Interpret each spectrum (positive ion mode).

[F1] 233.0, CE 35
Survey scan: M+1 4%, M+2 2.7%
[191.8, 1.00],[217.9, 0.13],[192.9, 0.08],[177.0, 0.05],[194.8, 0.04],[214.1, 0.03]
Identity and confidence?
Likely inorganic or metal-containing ion. Elutes at 703 s.

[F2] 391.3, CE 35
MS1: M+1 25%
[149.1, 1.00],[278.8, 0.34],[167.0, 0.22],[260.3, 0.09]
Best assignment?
Tentative composition C24H39O4+. This scan alone may not settle the call. Elutes at 700 s.

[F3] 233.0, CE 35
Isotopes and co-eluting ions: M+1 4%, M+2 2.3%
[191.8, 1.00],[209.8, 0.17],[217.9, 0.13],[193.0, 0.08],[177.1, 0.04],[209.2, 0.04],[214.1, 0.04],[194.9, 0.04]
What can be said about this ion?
Likely inorganic or metal-containing ion. Elutes at 700 s.

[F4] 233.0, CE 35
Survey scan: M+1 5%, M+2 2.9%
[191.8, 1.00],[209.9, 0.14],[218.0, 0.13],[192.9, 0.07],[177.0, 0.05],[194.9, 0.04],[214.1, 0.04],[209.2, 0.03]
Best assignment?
Likely inorganic or metal-containing ion. This scan alone may not settle the call. Elutes at 697 s.

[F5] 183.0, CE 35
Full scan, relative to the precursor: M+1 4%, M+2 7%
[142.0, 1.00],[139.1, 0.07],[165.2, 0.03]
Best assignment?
Likely inorganic or metal-containing ion. This scan alone may not settle the call. Elutes at 703 s.

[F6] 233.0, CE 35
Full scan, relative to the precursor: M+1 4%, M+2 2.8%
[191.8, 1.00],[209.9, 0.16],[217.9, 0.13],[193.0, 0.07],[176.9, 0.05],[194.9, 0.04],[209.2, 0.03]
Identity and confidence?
Likely inorganic or metal-containing ion. This scan alone may not settle the call. Elutes at 705 s.

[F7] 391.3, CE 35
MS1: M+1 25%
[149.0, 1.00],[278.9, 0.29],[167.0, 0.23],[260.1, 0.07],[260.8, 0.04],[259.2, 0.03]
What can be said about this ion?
Tentative composition C24H39O4+. Class: Benzene and substituted derivatives. Elutes at 698 s.

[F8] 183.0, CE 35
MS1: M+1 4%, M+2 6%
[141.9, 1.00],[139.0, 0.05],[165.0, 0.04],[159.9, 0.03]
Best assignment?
Likely inorganic or metal-containing ion. Elutes at 701 s.

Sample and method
Listed for the study as a whole: Physcomitrium patens, blank sample
Acquired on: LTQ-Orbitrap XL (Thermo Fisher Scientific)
This injection: tissue: gametophore; treatment: control; organism: Physcomitrium patens; strain: Gransden
Title: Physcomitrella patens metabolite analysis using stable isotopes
